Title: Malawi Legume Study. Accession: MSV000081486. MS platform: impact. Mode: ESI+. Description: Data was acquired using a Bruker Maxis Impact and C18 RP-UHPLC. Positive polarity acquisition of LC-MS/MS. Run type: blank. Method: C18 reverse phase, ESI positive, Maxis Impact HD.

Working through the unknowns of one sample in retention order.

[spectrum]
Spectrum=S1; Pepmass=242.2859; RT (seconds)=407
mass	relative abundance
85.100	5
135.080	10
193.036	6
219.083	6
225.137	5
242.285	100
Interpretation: Ion formula probably C16H36N+. A better scan would help confirm this.

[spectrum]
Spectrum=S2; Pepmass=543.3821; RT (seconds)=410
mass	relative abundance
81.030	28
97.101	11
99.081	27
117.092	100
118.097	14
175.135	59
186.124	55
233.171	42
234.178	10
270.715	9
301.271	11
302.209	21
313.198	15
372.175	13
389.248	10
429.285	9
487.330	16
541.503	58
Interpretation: Low-mass fragments fit 117.092 C6H13O2+, 97.101 C7H13+. Formula: undetermined. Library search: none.

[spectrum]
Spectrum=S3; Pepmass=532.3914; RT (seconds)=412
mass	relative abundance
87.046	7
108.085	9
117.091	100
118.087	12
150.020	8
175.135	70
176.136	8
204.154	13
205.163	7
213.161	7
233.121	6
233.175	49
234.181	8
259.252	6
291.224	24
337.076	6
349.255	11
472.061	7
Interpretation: Low-mass fragments fit 118.087 C5H12NO2+. Formula: undetermined. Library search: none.

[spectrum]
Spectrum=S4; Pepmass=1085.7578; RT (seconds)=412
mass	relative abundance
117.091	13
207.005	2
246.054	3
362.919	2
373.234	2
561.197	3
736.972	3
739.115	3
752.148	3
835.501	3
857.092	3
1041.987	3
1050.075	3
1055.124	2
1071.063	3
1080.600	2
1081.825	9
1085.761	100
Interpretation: Ion formula C54H110NaO19+; adduct and structure open. Another ion of the same compound would help confirm this.

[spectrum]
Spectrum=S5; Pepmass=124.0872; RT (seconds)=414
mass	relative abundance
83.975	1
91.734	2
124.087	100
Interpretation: Ion formula probably C6H10N3+. Possibly formed in the source.

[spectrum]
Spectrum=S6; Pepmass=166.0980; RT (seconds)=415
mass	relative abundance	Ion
80.946	4
81.023	3
84.960	15
106.070	6
120.077	4
120.974	4
122.069	7
123.090	5
124.061	4
124.088	100	C6H10N3+ (loss of C2H2O)
125.087	5
126.077	5
148.087	6	C8H10N3+ (loss of H2O)
149.022	4
166.097	77	C8H12N3O+ (precursor)
Interpretation: Likely formula C8H11N3O ([M+H]+, ion C8H12N3O+). A better scan would help confirm this.

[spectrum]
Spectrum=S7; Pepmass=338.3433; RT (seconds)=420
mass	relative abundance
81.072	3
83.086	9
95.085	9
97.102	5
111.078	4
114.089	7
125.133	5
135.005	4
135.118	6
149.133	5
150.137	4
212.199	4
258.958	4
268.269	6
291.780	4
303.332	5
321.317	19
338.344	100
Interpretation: Probably FA 22:1 amide, C22H43NO, as [M+H]+.

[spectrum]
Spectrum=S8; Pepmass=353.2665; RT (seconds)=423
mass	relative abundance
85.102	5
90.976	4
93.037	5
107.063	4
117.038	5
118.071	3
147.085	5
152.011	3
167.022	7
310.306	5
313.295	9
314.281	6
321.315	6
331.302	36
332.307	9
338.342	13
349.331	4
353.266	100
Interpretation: Ion formula probably C21H37O4+. A better scan would help confirm this.

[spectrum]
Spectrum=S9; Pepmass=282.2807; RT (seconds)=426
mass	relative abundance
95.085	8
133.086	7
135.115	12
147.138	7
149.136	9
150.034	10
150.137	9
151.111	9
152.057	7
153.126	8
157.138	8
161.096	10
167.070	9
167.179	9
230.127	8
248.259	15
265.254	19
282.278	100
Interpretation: Ion formula probably C18H36NO+.

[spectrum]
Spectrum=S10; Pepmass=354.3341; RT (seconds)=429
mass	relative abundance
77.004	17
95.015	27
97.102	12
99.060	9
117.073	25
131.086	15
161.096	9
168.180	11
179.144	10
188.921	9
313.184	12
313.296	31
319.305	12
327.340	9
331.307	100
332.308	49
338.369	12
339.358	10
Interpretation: Ion formula probably C22H44NO2+. A better scan would help confirm this. Much of the strong signal is not assigned to this ion.

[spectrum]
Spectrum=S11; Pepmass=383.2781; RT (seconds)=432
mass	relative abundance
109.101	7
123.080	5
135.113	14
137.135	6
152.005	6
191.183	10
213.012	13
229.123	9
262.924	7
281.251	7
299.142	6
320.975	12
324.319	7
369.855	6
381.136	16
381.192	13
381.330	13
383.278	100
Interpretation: Ion formula probably C22H39O5+. A better scan would help confirm this.

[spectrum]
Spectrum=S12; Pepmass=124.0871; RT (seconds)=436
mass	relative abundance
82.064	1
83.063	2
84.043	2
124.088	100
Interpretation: Ion formula probably C6H10N3+.

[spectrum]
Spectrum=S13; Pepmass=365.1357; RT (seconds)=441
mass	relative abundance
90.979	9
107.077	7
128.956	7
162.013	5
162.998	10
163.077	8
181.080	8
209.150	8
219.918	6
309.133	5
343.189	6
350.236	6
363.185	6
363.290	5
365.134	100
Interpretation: Ion formula C20H22NaO5+; adduct and structure open. Another ion of the same compound would help confirm this.

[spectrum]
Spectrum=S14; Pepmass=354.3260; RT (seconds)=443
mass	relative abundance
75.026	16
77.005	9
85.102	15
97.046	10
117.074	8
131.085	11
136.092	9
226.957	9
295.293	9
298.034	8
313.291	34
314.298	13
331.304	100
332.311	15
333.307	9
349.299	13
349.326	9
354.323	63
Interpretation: Low-mass fragments fit 131.085 C10H11+, 85.102 C6H13+. Formula: undetermined. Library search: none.

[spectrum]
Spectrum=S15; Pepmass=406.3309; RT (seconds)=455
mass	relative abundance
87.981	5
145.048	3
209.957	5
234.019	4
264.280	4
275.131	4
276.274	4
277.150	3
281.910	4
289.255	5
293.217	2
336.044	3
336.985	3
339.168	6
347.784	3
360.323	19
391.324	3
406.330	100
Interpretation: Ion formula C23H45NNaO3+; adduct and structure open. Another ion of the same compound would help confirm this.

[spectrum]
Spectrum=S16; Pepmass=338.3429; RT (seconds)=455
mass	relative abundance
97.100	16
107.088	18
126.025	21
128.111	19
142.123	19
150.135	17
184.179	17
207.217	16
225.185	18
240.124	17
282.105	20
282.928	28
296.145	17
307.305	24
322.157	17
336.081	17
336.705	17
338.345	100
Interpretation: Ion formula C22H44NO+; adduct and structure open. A better scan would help confirm this.

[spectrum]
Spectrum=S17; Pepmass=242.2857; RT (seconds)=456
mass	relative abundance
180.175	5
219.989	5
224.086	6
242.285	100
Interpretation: Ion formula probably C16H36N+. A better scan would help confirm this.

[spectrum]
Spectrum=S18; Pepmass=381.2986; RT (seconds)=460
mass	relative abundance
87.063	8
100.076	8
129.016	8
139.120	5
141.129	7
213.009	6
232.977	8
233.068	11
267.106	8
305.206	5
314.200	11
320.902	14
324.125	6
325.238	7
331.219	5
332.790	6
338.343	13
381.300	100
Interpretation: Ion formula probably C23H41O4+. A better scan would help confirm this.

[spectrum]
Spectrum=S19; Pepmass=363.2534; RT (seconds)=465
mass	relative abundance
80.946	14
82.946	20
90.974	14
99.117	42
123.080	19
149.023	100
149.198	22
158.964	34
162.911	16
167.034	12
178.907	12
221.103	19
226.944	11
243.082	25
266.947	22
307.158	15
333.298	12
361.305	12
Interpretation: Ion formula C22H35O4+; adduct and structure open. Much of the strong signal is not assigned to this ion.

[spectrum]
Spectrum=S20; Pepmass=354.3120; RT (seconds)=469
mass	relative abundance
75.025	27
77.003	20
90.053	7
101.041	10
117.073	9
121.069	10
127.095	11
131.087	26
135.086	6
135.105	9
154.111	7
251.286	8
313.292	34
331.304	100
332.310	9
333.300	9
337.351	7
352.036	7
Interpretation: Formula: undetermined. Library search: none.

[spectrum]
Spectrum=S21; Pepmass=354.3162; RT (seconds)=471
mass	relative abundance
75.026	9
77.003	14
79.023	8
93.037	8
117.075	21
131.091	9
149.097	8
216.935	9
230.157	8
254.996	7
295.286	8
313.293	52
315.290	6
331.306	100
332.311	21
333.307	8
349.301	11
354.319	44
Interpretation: Low-mass fragments fit 149.097 C10H13O+. Formula: undetermined. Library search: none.

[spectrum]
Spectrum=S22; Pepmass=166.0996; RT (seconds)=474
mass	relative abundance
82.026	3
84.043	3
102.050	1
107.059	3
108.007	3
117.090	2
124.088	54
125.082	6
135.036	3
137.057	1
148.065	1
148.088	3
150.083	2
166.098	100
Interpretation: Ranked ion formulas (unconfirmed): C6H17NO2P+ 0.10. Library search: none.

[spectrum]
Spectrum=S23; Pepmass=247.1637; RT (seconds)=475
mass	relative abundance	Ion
116.965	6
124.087	100
125.082	8
136.090	4
165.122	5
170.094	4
187.093	5
191.096	6
203.141	7	C9H19N2O3+ (loss of C2H4O)
206.139	10	C9H20NO4+ (loss of C2H3N)
221.149	26	C9H21N2O4+ (loss of C2H2)
229.076	6
Interpretation: Ion formula probably C11H23N2O4+. A better scan would help confirm this.

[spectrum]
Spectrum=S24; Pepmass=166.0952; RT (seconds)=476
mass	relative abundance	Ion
84.049	4
85.040	3	C3H5N2O+ (loss of C5H7N)
123.096	3
124.087	47	C6H10N3+ (loss of C2H2O)
125.071	6	C6H9N2O+ (loss of C2H3N)
125.091	4
126.014	2
126.104	2
139.075	3
148.085	8
149.082	3
150.068	3
166.099	100	C8H12N3O+ (precursor)
Interpretation: Likely formula C8H11N3O ([M+H]+, ion C8H12N3O+).
Structure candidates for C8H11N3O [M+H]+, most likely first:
  N-(2,4-diaminophenyl)acetamide, CC(=O)Nc1ccc(N)cc1N: 0.06
  CC(=O)Nc1cc(C)cc(N)n1 (in silico): 0.04
  CC(=O)Nc1ccc(C)c(N)n1 (in silico): 0.03
  CC(=O)Nc1nc(N)ccc1C (in silico): 0.03
  something else: 0.84

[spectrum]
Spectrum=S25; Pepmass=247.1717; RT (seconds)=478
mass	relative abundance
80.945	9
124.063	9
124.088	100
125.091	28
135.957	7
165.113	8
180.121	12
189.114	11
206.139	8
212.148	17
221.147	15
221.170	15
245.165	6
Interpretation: Ion formula probably C16H23O2+. A better scan would help confirm this.
